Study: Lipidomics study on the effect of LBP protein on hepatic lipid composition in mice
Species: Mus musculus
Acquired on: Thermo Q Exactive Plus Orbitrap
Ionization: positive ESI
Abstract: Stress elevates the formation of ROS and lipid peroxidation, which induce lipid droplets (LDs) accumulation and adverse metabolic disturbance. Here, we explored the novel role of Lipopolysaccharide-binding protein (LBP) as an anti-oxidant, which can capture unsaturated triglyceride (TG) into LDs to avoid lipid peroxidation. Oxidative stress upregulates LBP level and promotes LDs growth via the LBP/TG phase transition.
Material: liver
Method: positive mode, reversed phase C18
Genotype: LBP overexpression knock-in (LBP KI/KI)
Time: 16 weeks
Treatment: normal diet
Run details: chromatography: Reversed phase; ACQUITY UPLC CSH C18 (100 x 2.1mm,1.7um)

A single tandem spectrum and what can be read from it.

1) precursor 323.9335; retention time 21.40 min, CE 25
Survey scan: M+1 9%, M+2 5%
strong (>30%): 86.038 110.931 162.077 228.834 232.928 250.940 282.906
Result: Reads as inorganic or metal-containing ion.
